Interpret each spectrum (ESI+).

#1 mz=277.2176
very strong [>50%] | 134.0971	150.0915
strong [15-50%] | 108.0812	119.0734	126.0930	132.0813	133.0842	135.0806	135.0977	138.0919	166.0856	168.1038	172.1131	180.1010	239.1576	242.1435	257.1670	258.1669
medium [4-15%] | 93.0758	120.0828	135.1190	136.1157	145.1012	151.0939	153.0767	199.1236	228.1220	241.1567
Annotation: Small ions: 135.1190 C10H15+. RT 438 s.

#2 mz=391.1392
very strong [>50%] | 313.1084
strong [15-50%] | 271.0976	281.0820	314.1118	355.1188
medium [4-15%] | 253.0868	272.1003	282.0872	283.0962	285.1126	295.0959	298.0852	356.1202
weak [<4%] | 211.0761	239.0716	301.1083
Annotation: C20H23O8+; most likely C20H22O8 as [M+H]+. No structure assigned. Estimated probability 0.83. RT 299 s.
Structure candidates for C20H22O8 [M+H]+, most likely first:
COc1cc(CCC(=O)O)cc(-c2cc(CCC(=O)O)cc(OC)c2O)c1O, p=0.30
COc1ccc(-c2c(CCC(=O)O)cc(OC)c(OC)c2OC)c(C(=O)O)c1, p=0.04
not listed, p=0.66
Annotated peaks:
253.0868 C16H13O3+ (loss of C4H10O5)
271.0976 C16H15O4+ (loss of C4H8O4)
281.0820 C17H13O4+ (loss of C3H10O4)
283.0962 C17H15O4+ (loss of C3H8O4)
285.1126 C17H17O4+ (loss of C3H6O4)
295.0959 C18H15O4+ (loss of C2H8O4)
313.1084 C18H17O5+ (loss of C2H6O3)
355.1188 C20H19O6+ (loss of 2 H2O)

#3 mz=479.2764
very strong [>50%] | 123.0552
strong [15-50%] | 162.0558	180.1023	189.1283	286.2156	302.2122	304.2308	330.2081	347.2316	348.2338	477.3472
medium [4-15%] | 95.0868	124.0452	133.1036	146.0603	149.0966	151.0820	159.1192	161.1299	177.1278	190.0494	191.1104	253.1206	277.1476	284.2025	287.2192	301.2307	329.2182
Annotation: Neutral losses: C5H8O4 to 347.2316. Small ions: 95.0868 C7H11+. RT 431 s.

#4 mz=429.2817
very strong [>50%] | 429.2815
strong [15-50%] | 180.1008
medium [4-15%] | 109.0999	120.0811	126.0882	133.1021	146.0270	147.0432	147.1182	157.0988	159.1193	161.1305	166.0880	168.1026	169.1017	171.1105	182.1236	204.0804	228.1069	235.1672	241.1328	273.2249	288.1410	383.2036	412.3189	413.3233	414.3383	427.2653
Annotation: Unassigned. RT 376 s.

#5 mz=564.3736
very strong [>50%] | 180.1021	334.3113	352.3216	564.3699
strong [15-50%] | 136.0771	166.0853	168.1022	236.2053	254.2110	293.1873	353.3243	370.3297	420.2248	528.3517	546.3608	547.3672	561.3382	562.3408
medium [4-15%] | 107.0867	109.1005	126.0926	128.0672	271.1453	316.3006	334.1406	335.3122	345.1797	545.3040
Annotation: Neutral losses: H2O to 546.3608, 2 H2O to 528.3517. Small ions: 107.0867 C8H11+. RT 335 s.

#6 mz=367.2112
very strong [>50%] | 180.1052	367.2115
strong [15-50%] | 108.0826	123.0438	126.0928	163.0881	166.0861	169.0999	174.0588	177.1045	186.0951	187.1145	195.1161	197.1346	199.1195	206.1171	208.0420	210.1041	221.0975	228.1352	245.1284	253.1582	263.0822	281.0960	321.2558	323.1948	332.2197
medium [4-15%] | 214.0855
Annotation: Small ions: 108.0826 C7H10N+. RT 348 s.

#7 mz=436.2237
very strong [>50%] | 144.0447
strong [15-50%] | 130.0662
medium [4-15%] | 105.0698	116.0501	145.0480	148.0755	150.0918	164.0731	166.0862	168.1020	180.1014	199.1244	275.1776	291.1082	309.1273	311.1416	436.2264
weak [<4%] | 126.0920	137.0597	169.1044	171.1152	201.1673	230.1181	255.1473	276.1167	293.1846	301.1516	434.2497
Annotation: Best ion formula, uncertain: C25H30N3O4+. Estimated probability 0.51. RT 370 s.
Annotated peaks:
105.0698 C8H9+
116.0501 C8H6N+
130.0662 C9H8N+
144.0447 C9H6NO+
148.0755 C9H10NO+
150.0918 C9H12NO+
164.0731 C9H10NO2+
166.0862 C9H12NO2+
168.1020 C9H14NO2+
199.1244 C13H15N2+
275.1776 C16H23N2O2+ (loss of C9H7NO2)
436.2264 C25H30N3O4+ (precursor)

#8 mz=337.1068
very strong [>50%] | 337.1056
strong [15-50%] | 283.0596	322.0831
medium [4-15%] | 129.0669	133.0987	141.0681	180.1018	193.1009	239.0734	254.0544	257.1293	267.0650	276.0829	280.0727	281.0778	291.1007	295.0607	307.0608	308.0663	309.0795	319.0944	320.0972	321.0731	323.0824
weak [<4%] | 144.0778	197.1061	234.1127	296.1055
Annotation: C20H17O5+; most likely C20H16O5 as [M+H]+. No structure assigned. Estimated probability 0.77. RT 375 s.
Structure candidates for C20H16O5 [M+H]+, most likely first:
Carpachromene, CC1(C)C=Cc2c(cc3oc(-c4ccc(O)cc4)cc(=O)c3c2O)O1, p=0.30
Alpinumisoflavone, CC1(C)C=Cc2c(cc3occ(-c4ccc(O)cc4)c(=O)c3c2O)O1, p=0.19
atalantoflavone, CC1(C)C=Cc2c(cc(O)c3c(=O)cc(-c4ccc(O)cc4)oc23)O1, p=0.04
not listed, p=0.47
Annotated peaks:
193.1009 C15H13+ (loss of C5H4O5)
239.0734 C15H11O3+ (loss of C5H6O2)
267.0650 C16H11O4+ (loss of C4H6O)
283.0596 C16H11O5+ (loss of C4H6)
291.1007 C19H15O3+ (loss of CH2O2)
295.0607 C17H11O5+ (loss of C3H6)
307.0608 C18H11O5+ (loss of C2H6)
309.0795 C18H13O5+ (loss of C2H4)
337.1056 C20H17O5+ (precursor)

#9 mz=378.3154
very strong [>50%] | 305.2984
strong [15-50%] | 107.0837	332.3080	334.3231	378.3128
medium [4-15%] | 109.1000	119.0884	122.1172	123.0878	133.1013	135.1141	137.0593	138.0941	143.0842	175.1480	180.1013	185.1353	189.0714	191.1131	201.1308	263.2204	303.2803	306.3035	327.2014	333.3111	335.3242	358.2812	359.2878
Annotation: Neutral losses: CO2 to 334.3231, CH2O2 to 332.3080. Formula candidates: C22H40N3O2+ 0.48. RT 457 s.

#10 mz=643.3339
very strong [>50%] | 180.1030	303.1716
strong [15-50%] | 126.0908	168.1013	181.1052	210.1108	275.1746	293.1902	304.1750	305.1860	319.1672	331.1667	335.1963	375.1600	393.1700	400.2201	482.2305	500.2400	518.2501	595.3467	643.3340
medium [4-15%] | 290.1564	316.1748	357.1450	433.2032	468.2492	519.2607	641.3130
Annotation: Formula candidates: C40H43N4O4+ 0.10. RT 359 s.

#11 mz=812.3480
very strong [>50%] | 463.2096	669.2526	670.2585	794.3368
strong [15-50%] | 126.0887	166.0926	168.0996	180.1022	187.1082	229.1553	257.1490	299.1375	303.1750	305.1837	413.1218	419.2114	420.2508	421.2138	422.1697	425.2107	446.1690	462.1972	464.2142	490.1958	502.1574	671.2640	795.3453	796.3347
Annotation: Neutral losses: H2O to 794.3368. RT 296 s.

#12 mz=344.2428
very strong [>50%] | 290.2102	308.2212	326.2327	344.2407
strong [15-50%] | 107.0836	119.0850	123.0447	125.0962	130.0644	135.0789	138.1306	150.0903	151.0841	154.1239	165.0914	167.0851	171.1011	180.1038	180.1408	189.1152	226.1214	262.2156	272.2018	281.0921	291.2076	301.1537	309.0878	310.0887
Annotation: Neutral losses: H2O to 326.2327, 2 H2O to 308.2212, 3 H2O to 290.2102. Formula candidates: C18H34NO5+ 0.61. The first would be C18H33NO5 as [M+H]+. Assuming C18H34NO5+: assigned ions: 326.2327 C18H32NO4+, 308.2212 C18H30NO3+, 272.2018 C18H26NO+, 180.1408 C11H18NO+, 171.1011 C9H15O3+, 167.0851 C13H11+, 165.0914 C10H13O2+, 154.1239 C9H16NO+, 130.0644 C9H8N+, 125.0962 C8H13O+, 123.0447 C7H7O2+, 119.0850 C9H11+. RT 290 s.

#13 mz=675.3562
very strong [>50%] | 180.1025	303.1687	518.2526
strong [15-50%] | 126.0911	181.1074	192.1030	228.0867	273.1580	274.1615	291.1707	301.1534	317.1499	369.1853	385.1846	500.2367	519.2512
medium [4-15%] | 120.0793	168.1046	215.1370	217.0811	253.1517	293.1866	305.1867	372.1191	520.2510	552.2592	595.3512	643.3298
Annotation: Neutral losses: CH4O to 643.3298. RT 332 s.

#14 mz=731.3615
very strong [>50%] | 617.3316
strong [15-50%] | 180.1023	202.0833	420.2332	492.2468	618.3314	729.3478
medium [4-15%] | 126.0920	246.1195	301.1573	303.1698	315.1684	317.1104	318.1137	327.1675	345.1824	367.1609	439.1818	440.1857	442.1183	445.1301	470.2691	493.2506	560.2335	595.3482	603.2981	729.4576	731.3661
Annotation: Not annotated. RT 401 s.

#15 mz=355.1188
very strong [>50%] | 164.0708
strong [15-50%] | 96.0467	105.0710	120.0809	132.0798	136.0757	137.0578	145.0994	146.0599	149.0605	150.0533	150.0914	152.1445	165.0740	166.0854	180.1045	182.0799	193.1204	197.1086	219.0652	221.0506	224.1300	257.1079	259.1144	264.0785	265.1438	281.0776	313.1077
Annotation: Neutral losses: C2H2O to 313.1077. Small ions: 96.0467 C5H6NO+. RT 299 s.

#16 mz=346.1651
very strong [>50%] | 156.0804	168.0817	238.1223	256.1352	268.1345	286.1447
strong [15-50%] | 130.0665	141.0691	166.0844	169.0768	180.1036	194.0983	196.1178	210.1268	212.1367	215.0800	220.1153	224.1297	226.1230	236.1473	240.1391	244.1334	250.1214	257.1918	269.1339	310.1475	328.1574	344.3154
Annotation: Neutral losses: C2H4O2 to 286.1447. Formula candidates: C19H24NO5+ 0.77. The first would be C19H23NO5 as [M+H]+. Assuming C19H24NO5+: fragment formulas: 328.1574 C19H22NO4+, 310.1475 C19H20NO3+, 286.1447 C17H20NO3+, 268.1345 C17H18NO2+, 256.1352 C16H18NO2+, 244.1334 C15H18NO2+, 240.1391 C16H18NO+, 238.1223 C16H16NO+, 236.1473 C17H18N+, 226.1230 C15H16NO+, 224.1297 C12H18NO3+, 220.1153 C16H14N+, 196.1178 C7H18NO5+, 194.0983 C14H12N+, 168.0817 C12H10N+, 156.0804 C11H10N+, 141.0691 C11H9+, 130.0665 C9H8N+. RT 309 s.

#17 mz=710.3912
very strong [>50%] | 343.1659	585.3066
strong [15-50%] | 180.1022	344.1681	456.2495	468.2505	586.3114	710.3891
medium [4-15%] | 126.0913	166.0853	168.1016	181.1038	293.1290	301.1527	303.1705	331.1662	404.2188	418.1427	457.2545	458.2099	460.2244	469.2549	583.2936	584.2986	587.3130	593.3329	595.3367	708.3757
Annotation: Formula candidates: C33H61NO13P+ 0.20. RT 373 s.

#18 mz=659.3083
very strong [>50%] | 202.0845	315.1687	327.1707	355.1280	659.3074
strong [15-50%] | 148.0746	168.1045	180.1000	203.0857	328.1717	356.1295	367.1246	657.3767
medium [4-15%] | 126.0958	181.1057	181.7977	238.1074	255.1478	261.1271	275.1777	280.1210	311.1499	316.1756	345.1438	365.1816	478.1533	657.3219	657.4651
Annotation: Best ion formula, uncertain: C34H44N4NaO8+. Estimated probability 0.57. RT 441 s.
Annotated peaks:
148.0746 C7H11NNaO+
168.1045 C9H14NO2+
280.1210 C14H18NO5+
659.3074 C34H44N4NaO8+ (precursor)

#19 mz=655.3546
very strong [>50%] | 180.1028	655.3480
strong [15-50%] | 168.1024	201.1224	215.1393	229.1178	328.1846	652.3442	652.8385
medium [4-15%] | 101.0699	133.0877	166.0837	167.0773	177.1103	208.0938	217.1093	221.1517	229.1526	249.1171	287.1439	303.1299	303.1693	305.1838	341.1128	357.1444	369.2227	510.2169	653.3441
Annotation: Small ions: 101.0699 C4H9N2O+. RT 294 s.

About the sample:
Organisms in the study include: Homo sapiens, Rattus norvegicus
Acquired on: maXis
Preparation in this study: Stool extracts, C18 reversed-phase UHPLC, Bruker maXis Impact QTOF, positive polarity LC-MS/MS.
Material: stool
Method: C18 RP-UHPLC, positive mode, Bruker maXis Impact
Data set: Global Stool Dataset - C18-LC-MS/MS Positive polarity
